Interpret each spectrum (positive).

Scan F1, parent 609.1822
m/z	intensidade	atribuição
463.123	10000	C22H23O11+
343.081	7612	C18H15O7+
445.113	7178	C22H21O10+
367.081	5508	C20H15O7+
397.092	5234	C21H17O8+
427.102	4841	C22H19O9+
313.070	4131	C17H13O6+
409.091	3352
447.086	3184
85.029	1705	C4H5O2+
129.055	837	C6H9O3+
609.185	803	precursor
385.090	712
429.081	605	C21H17O10+
301.070	580	C16H13O6+
391.081	525
379.080	465
439.103	432
[M+H]+ of C28H32O15; a weak lead is COc1cc(-c2cc(=O)c3c(O)c(C4OC(CO)C(O)C(O)C4OC4OC(C)C(O)C(O)C4O)c(O)cc3o2)ccc1O or something close to it. Class: Flavonoids. Estimated probability 0.53. Elutes at 4.4 min.
Structure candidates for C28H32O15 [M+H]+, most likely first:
- COc1cc(-c2cc(=O)c3c(O)c(C4OC(CO)C(O)C(O)C4OC4OC(C)C(O)C(O)C4O)c(O)cc3o2)ccc1O, p=0.08
- COc1ccc(-c2cc(=O)c3c(O)c(C4OC(CO)C(O)C(O)C4OC4OC(C)C(O)C(O)C4O)c(O)cc3o2)cc1O (in silico), p=0.05
- COc1cc2oc(-c3ccc(O)c(O)c3)cc(=O)c2c(O)c1C1OC(CO)C(O)C(O)C1OC1OC(C)C(O)C(O)C1O, p=0.03
- something else, p=0.84

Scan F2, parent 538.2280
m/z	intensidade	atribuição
137.060	10000	C8H9O2+
311.128	6187	C19H19O4+
175.075	4402	C11H11O2+
161.060	2681	C10H9O2+
323.128	1885
279.102	1868	C18H15O3+
341.138	1620	C20H21O5+
329.138	956	C19H21O5+
187.075	879	C12H11O2+
193.086	776	C11H13O3+
205.086	723	C12H13O3+
291.101	637	C19H15O3+
149.060	610	C9H9O2+
251.107	556	C17H15O2+
85.029	339
[M+NH4]+ of C26H32O11; a weak lead is COc1cc(C2Oc3c(OC)cc(C=CCO)cc3C2COC2OC(CO)C(O)C(O)C2O)ccc1O or something close to it. Estimated probability 0.51. Elutes at 4.4 min.
Structure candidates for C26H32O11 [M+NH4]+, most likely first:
- Dehydrodiconiferyl alcohol 4-O-beta-D-glucopyranoside, COc1cc(C2Oc3c(OC)cc(C=CCO)cc3C2CO)ccc1OC1OC(CO)C(O)C(O)C1O, p=0.30
- COc1cc(C2Oc3c(OC)cc(C=CCO)cc3C2COC2OC(CO)C(O)C(O)C2O)ccc1O, p=0.05
- COc1cc(C2Oc3c(OC)cc(C=CCOC4OC(CO)C(O)C(O)C4O)cc3C2CO)ccc1O, p=0.05
- something else, p=0.60

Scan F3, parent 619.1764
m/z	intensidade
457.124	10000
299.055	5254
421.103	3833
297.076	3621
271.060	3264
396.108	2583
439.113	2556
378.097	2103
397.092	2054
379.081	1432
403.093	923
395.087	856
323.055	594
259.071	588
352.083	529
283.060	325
Losses from the precursor: C6H10O5 to 457.124, C6H12O6 to 439.113. Tentative formulas, best first: C28H31N2O14+ (score 0.32, explains 96%). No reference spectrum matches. Elutes at 4.5 min.

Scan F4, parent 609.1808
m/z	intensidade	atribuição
447.129	10000	C22H23O10+
415.102	5376	C21H19O9+
299.055	5137	C16H11O6+
397.091	3037	C21H17O8+
429.119	1726	C22H21O9+
411.107	1243	C22H19O8+
313.070	967	C17H13O6+
311.056	853	C17H11O6+
379.081	648
329.065	561	C17H13O7+
343.081	454	C18H15O7+
283.059	439	C16H11O5+
383.112	337
351.085	304
C28H33O15+; most likely C28H32O15 as [M+H]+. No structure assigned. Estimated probability 0.89. Elutes at 4.5 min.

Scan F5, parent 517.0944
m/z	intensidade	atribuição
517.095	10000	precursor
355.042	2360	C16H12NaO8+
185.042	1746	C6H10NaO5+
354.035	476	C16H11NaO8+•
339.011	105	C15H8NaO8+
[M+Na]+ of C22H22O13; a weak lead is Laricitrin 3-O-glucoside, COc1cc(-c2oc3cc(O)cc(O)c3c(=O)c2OC2OC(CO)C(O)C(O)C2O)cc(O)c1O or something close to it. Estimated probability 0.51. Elutes at 4.6 min.
Structure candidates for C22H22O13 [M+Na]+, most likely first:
- Laricitrin 3-O-glucoside, COc1cc(-c2oc3cc(O)cc(O)c3c(=O)c2OC2OC(CO)C(O)C(O)C2O)cc(O)c1O, p=0.11
- COc1c(O)cc2oc(-c3ccc(O)c(O)c3)c(OC3OC(CO)C(O)C(O)C3O)c(=O)c2c1O, p=0.03
- something else, p=0.86

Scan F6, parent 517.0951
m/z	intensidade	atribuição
517.095	10000	precursor
355.042	2401	C16H12NaO8+
185.042	1763	C6H10NaO5+
354.033	471
177.055	105	C10H9O3+
339.011	99	C15H8NaO8+
355.077	88
[M+Na]+ of C22H22O13; a weak lead is Laricitrin 3-O-glucoside, COc1cc(-c2oc3cc(O)cc(O)c3c(=O)c2OC2OC(CO)C(O)C(O)C2O)cc(O)c1O or something close to it. Estimated probability 0.51. Elutes at 4.6 min.
Structure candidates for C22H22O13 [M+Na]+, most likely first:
- Laricitrin 3-O-glucoside, COc1cc(-c2oc3cc(O)cc(O)c3c(=O)c2OC2OC(CO)C(O)C(O)C2O)cc(O)c1O, p=0.11
- COc1c(O)cc2oc(-c3ccc(O)c(O)c3)c(OC3OC(CO)C(O)C(O)C3O)c(=O)c2c1O, p=0.03
- something else, p=0.86

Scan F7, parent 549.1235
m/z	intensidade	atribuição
387.069	10000
369.097	8237	C20H17O7+
343.081	5537	C18H15O7+
351.086	2462	C20H15O6+
313.071	1146	C17H13O6+
369.059	1024	C19H13O8+
387.105	974
297.076	646	C17H13O5+
325.070	562	C18H13O6+
341.065	452	C18H13O7+
The ion is C25H25O14+. Estimated probability 0.94. Elutes at 4.7 min.

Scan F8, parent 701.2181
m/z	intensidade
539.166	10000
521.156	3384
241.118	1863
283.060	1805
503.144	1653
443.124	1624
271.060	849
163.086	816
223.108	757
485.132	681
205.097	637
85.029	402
Losses from the precursor: C6H10O5 to 539.166, C6H12O6 to 521.156. No confident formula. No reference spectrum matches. Elutes at 4.7 min.

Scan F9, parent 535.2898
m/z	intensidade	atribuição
181.086	10000	C10H13O3+
301.180	5479	C19H25O3+
355.081	5283
373.092	4810
283.169	3684	C19H23O2+
499.269	3611	C29H39O7+
463.248	3201	C29H35O5+
481.259	2891	C29H37O6+
535.293	2783	precursor
517.280	2323	C29H41O8+
199.096	2303	C10H15O4+
445.238	2170	C29H33O4+
137.060	1669	C8H9O2+
189.091	1440	C12H13O2+
231.138	1349	C15H19O2+
399.217	1182	C24H31O5+
281.153	1043	C19H21O2+
207.102	1016	C12H15O3+
C29H43O9+; most likely C29H42O9 as [M+H]+. No structure assigned. Estimated probability 0.84. Elutes at 4.7 min.

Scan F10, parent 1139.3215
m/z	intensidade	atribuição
401.123	10000	C21H21O8+
415.102	1675	C21H19O9+
563.176	1276
383.112	1116	C21H19O7+
Best ion formula, uncertain: C54H59O27+. This scan alone may not settle the call. Estimated probability 0.90. Elutes at 4.7 min.

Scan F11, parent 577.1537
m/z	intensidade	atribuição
415.102	10000	C21H19O9+
313.070	2018	C17H13O6+
397.091	1492	C21H17O8+
371.076	1148	C19H15O8+
353.065	775	C19H13O7+
369.096	339
C27H29O14+; most likely C27H28O14 as [M+H]+. No structure assigned. Estimated probability 0.71. Elutes at 4.7 min.

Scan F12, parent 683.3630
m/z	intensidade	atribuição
521.311	10000	C29H45O8+
467.279	3733
167.107	3706	C10H15O2+
503.301	3008	C29H43O7+
449.269	2671
485.290	1798	C29H41O6+
367.227	1243	C24H31O3+
149.096	944	C10H13O+
283.170	838	C19H23O2+
123.081	829	C8H11O+
301.180	828	C19H25O3+
309.185	764	C21H25O2+
121.101	755	C9H13+
355.190	672	C22H27O4+
281.153	526	C19H21O2+
431.259	508
327.195	444	C21H27O3+
95.086	387
C35H55O13+; most likely C35H54O13 as [M+H]+. No structure assigned. Estimated probability 0.85. Elutes at 4.8 min.

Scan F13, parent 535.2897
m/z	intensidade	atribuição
373.092	10000
499.269	3503	C29H39O7+
463.247	2859	C29H35O5+
199.096	2035	C10H15O4+
481.258	1693	C29H37O6+
445.237	1296	C29H33O4+
319.191	1091	C19H27O4+
189.091	804	C12H13O2+
155.070	797	C8H11O3+
283.168	732	C19H23O2+
181.086	730	C10H13O3+
171.080	646	C12H11O+
535.287	632	precursor
381.203	603
355.081	530
301.179	499	C19H25O3+
281.154	492	C19H21O2+
517.280	485	C29H41O8+
C29H43O9+; most likely C29H42O9 as [M+H]+. No structure assigned. Estimated probability 0.92. Elutes at 4.8 min.

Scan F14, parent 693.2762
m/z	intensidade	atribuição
319.129	10000	C16H19N2O5+
301.118	4277	C16H17N2O4+
337.139	1956	C16H21N2O6+
204.066	1444	C11H10NO3+
325.119	429	C18H17N2O4+
675.265	372
C35H41N4O11+; most likely C35H40N4O11 as [M+H]+. No structure assigned. Class: Tetrapyrroles and derivatives. Estimated probability 0.74. Elutes at 4.8 min.
Structure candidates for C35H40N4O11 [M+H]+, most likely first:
- COC(=O)C1C(=O)c2c([nH]c(Cc3[nH]c(C=O)c(C)c3CCO)c2C)C1c1[nH]c(C=C2NC(=O)C(C(O)CO)=C2CO)c(C)c1CCC(=O)O (in silico), p=0.11
- something else, p=0.89

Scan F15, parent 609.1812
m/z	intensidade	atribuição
447.129	10000	C22H23O10+
297.076	7451	C17H13O5+
397.091	7065	C21H17O8+
415.102	3032	C21H19O9+
429.118	2593	C22H21O9+
341.065	2242	C18H13O7+
411.107	1534	C22H19O8+
393.097	882
323.055	737	C18H11O6+
379.082	663
313.070	640	C17H13O6+
357.061	384
299.054	337
C28H33O15+; most likely C28H32O15 as [M+H]+. No structure assigned. Estimated probability 0.87. Elutes at 4.8 min.

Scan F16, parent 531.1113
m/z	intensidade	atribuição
531.108	10000	precursor
369.059	9531	C17H14NaO8+
297.075	1962	C17H13O5+
185.042	1633	C6H10NaO5+
369.097	1545	C20H17O7+
249.039	1302	C12H9O6+
325.070	1088
368.052	900
351.083	756	C18H16NaO6+
207.028	706
205.048	495	C9H10NaO4+
323.055	479
367.079	410	C18H16NaO7+
251.018	330
385.093	286
[M+Na]+ of C23H24O13; a weak lead is Syringetin-3-O-glucoside, COc1cc(-c2oc3cc(O)cc(O)c3c(=O)c2OC2OC(CO)C(O)C(O)C2O)cc(OC)c1O or something close to it. Estimated probability 0.68. Elutes at 4.8 min.
Structure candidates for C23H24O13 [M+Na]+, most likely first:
- Syringetin-3-O-glucoside, COc1cc(-c2oc3cc(O)cc(O)c3c(=O)c2OC2OC(CO)C(O)C(O)C2O)cc(OC)c1O, p=0.19
- COc1cc2oc(-c3ccc(O)c(O)c3)c(OC)c(=O)c2c(O)c1OC1OC(CO)C(O)C(O)C1O, p=0.03
- Limocitrin 3-glucoside, COc1cc(-c2oc3c(OC)c(O)cc(O)c3c(=O)c2OC2OC(CO)C(O)C(O)C2O)ccc1O, p=0.03
- something else, p=0.75

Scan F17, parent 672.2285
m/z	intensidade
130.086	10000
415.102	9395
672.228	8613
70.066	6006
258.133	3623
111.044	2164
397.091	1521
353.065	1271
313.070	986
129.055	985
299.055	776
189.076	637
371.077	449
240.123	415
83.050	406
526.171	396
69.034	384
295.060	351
Low-mass fragments fit 129.055 C6H9O3+, 111.044 C6H7O2+, 70.066 C4H8N+. Commonly read as 70.066 (proline immonium), though other structures fit. Tentative formulas, best first: C33H38NO14+ (score 0.49, explains 100%). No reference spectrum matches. Elutes at 4.9 min.

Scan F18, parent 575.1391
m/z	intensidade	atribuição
413.086	10000	C21H17O9+
429.081	7324	C21H17O10+
395.075	1675	C21H15O8+
385.095	825
311.055	660	C17H11O6+
283.059	465	C16H11O5+
385.048	461
415.103	430	C21H19O9+
Best ion formula, uncertain: C27H27O14+. Estimated probability 0.67. Elutes at 4.9 min.

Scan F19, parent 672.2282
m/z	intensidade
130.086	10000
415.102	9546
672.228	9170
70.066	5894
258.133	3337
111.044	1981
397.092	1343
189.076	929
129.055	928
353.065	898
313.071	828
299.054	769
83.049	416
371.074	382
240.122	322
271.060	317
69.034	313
Low-mass fragments fit 129.055 C6H9O3+, 111.044 C6H7O2+, 70.066 C4H8N+. Commonly read as 70.066 (proline immonium), though other structures fit. Tentative formulas, best first: C33H38NO14+ (score 0.37, explains 95%). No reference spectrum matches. Elutes at 4.9 min.

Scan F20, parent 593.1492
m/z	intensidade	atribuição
341.065	10000	C18H13O7+
297.075	6982	C17H13O5+
431.090	2203
323.055	2072	C18H11O6+
413.125	646	C22H21O8+
399.107	531	C21H19O8+
431.143	414
395.113	387
Best ion formula, uncertain: C27H29O15+. Estimated probability 0.71. Elutes at 4.9 min.

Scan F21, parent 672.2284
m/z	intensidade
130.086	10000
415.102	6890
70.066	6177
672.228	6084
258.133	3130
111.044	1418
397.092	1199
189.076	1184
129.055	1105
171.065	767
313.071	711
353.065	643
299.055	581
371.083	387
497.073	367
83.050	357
Low-mass fragments fit 129.055 C6H9O3+, 111.044 C6H7O2+, 70.066 C4H8N+. Commonly read as 70.066 (proline immonium), though other structures fit. Tentative formulas, best first: C33H38NO14+ (score 0.49, explains 100%). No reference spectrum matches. Elutes at 4.9 min.

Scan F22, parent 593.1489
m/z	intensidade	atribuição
341.065	10000	C18H13O7+
297.076	5801	C17H13O5+
431.096	2484	C21H19O10+
323.055	1971	C18H11O6+
313.071	379
Best ion formula, uncertain: C27H29O15+. Estimated probability 0.71. Elutes at 4.9 min.

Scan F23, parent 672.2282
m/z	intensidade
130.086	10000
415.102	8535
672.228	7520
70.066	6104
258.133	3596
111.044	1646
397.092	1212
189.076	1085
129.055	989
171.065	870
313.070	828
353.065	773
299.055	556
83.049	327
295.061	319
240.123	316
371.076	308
Low-mass fragments fit 111.044 C6H7O2+, 70.066 C4H8N+. Commonly read as 70.066 (proline immonium), though other structures fit. Tentative formulas, best first: C33H38NO14+ (score 0.49, explains 100%). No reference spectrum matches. Elutes at 4.9 min.

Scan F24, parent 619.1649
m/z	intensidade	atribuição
457.113	10000
413.086	1357
439.102	1350	C21H20NaO9+
395.075	426	C19H16NaO8+
Best ion formula, uncertain: C27H32NaO15+. This scan alone may not settle the call. Estimated probability 0.78. Elutes at 5.0 min.

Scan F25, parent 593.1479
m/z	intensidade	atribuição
313.070	10000	C17H13O6+
357.060	5718	C18H13O8+
447.088	5342
341.065	3208	C18H13O7+
297.076	1979	C17H13O5+
431.094	1925
401.123	1854	C21H21O8+
415.102	1213	C21H19O9+
397.092	1110	C21H17O8+
299.055	1052	C16H11O6+
311.055	880	C17H11O6+
323.055	603	C18H11O6+
383.113	446	C21H19O7+
283.060	393
413.083	351
339.050	347
Best ion formula, uncertain: C27H29O15+. Estimated probability 0.59. Elutes at 5.0 min.

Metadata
Sample origin: Ctenodon viscidulus
Mass spectrometer: Orbitrap Fusion
Setting: botanical garden, adult live plants
Data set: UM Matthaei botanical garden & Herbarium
Tags: Plant peptides
